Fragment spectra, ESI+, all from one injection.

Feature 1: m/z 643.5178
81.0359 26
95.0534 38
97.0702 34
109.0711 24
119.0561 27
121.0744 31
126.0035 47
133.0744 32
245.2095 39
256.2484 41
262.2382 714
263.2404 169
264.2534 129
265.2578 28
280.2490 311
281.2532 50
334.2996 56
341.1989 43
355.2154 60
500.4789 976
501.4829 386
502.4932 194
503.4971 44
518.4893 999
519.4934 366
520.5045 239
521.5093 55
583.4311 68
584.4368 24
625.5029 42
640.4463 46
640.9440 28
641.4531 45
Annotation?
Ion formula probably C36H72N2O5P+. This ion alone may not settle the call. Observed at 9.5 min.

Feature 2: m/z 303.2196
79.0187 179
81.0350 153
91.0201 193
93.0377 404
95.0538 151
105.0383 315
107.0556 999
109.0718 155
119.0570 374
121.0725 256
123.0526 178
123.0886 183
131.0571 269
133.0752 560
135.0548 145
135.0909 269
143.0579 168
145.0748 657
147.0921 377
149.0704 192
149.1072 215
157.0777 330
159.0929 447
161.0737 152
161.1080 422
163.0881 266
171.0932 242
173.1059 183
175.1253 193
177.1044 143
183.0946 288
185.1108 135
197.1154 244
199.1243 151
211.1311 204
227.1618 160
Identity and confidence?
Low-mass fragments fit 149.1072 C9H13N2+, 147.0921 C9H11N2+. No formula scored well. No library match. Observed at 9.5 min.

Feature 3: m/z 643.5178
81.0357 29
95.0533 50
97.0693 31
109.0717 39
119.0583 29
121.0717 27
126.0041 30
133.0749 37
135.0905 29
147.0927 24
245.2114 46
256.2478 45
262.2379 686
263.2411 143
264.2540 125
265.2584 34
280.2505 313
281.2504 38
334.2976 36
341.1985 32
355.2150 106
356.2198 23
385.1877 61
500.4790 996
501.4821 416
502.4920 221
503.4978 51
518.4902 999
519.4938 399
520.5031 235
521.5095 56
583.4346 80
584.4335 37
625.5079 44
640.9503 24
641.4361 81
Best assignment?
Ion formula probably C36H72N2O5P+. This ion alone may not settle the call. Observed at 9.5 min.

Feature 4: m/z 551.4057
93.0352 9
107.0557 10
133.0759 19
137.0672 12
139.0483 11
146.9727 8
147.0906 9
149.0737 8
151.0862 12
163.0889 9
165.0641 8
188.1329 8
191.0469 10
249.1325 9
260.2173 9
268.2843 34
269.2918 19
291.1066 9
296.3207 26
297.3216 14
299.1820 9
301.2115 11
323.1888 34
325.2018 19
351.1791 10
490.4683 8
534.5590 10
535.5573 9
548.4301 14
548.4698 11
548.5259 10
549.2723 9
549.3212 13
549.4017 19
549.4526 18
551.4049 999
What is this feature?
Low-mass fragments fit 151.0862 C8H11N2O+, 133.0759 C8H9N2+. No formula scored well. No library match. Observed at 9.7 min.

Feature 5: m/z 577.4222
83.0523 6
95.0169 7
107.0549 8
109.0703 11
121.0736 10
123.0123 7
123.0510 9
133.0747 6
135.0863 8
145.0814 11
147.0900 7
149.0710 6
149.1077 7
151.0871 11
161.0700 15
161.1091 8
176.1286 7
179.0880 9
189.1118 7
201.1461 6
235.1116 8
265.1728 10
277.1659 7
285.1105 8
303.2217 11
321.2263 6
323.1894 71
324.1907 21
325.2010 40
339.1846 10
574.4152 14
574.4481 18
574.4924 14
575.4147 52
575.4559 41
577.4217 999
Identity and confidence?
Low-mass fragments fit 151.0871 C8H11N2O+, 149.1077 C9H13N2+. No formula scored well. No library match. Observed at 9.8 min.

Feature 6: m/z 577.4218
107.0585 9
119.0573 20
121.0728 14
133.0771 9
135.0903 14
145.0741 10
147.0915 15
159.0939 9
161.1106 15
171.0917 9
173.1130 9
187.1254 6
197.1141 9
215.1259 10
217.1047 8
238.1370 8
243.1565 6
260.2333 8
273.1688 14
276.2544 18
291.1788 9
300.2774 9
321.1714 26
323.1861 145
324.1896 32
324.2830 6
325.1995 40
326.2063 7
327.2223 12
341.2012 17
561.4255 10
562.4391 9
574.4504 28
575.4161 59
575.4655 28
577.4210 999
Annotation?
Low-mass fragments fit 171.0917 C11H11N2+, 147.0915 C9H11N2+. No formula scored well. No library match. Observed at 9.9 min.

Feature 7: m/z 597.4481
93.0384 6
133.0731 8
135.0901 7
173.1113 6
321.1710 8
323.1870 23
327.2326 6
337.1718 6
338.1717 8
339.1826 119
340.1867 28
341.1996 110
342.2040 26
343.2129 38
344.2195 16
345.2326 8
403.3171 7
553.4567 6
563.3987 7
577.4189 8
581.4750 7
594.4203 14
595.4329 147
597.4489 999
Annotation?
Tentative formulas, best first: C33H61N2O7+ (score 0.09, explains 40%). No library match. Observed at 10.0 min.

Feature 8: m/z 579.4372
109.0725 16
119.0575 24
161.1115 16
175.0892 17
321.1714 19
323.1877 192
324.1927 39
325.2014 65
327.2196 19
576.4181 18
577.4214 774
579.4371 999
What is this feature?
Tentative formulas, best first: C33H59N2O6+ (score 0.16, explains 47%). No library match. Observed at 10.0 min.

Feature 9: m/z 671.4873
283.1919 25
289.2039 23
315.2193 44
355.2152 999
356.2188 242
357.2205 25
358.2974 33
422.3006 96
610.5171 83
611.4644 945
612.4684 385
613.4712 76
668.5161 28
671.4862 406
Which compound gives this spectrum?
Ion formula probably C39H68NaO7+. Observed at 10.0 min.

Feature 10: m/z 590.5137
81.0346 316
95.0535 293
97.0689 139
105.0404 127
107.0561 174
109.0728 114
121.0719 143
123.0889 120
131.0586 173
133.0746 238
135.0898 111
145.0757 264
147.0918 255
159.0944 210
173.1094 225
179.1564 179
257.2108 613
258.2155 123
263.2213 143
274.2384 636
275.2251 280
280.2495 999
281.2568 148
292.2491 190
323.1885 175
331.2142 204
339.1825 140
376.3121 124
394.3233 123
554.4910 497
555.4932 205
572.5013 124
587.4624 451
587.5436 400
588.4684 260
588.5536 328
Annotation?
Losses from the precursor: H2O to 572.5013, 2 H2O to 554.4910. Low-mass fragments fit 147.0918 C9H11N2+, 145.0757 C9H9N2+. No formula scored well. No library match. Observed at 10.1 min.

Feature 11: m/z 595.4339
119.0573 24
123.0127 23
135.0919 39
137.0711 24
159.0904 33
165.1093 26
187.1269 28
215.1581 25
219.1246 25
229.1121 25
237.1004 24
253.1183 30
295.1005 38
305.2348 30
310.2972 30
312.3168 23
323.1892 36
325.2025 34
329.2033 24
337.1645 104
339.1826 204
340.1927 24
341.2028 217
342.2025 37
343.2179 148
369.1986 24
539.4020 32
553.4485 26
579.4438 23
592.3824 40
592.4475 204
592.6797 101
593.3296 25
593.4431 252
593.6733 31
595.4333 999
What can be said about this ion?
Low-mass fragments fit 137.0711 C7H9N2O+, 135.0919 C8H11N2+. No formula scored well. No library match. Observed at 10.1 min.

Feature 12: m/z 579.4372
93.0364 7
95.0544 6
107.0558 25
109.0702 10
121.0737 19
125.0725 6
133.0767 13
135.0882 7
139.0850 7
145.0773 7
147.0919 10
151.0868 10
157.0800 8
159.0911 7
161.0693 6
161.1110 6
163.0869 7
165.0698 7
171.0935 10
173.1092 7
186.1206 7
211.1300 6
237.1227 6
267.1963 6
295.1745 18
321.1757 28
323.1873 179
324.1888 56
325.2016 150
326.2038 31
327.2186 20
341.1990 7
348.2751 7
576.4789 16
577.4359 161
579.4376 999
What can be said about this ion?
Low-mass fragments fit 151.0868 C8H11N2O+, 147.0919 C9H11N2+. No formula scored well. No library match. Observed at 10.1 min.

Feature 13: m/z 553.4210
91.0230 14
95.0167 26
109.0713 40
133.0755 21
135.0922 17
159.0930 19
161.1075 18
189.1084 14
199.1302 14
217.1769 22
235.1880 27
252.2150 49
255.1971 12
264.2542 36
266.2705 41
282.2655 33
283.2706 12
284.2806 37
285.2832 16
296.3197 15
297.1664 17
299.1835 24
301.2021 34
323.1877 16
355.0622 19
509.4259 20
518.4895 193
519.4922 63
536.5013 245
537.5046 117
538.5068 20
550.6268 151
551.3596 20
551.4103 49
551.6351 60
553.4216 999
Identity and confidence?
Low-mass fragments fit 161.1075 C10H13N2+, 133.0755 C8H9N2+. No formula scored well. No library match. Observed at 10.2 min.

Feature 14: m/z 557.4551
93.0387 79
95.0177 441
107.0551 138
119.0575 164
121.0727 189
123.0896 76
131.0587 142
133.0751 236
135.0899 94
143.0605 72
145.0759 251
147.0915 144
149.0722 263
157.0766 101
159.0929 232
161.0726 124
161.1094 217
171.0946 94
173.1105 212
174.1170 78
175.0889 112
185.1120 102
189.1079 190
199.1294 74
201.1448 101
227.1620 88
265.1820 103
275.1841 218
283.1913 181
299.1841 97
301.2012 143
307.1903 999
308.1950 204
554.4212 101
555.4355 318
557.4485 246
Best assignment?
Low-mass fragments fit 147.0915 C9H11N2+, 145.0759 C9H9N2+, 143.0605 C9H7N2+. No formula scored well. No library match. Observed at 10.3 min.

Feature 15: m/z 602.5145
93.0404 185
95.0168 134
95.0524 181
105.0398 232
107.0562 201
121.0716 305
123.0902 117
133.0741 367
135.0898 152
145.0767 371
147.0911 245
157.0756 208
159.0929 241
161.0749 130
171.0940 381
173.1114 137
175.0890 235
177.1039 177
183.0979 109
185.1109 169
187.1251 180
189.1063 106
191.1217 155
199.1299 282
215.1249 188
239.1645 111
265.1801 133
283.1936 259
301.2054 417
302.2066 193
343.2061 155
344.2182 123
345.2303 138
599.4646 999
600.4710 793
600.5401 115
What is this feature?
Low-mass fragments fit 157.0756 C10H9N2+. No formula scored well. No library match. Observed at 10.4 min.

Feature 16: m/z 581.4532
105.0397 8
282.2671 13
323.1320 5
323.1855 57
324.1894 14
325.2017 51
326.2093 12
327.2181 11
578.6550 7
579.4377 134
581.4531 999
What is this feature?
Tentative formulas, best first: C33H61N2O6+ (score 0.66, explains 69%). Assuming C33H61N2O6+: fragments: 325.2017 C18H29O5+, 323.1855 C18H27O5+. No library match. Observed at 10.7 min.

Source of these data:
Sample origin: Lobophytum sp.
MS platform: maXis
Study design: Extracts of soft corals of the genus Lobophytum collected at Sabang Island were profiled by LC-MS/MS for diterpenes (cembranoids) and analysed by molecular networking.
Material: soft coral extract
Study: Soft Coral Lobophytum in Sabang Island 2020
Keywords: Soft Coral, Diterpene, Cembranoids
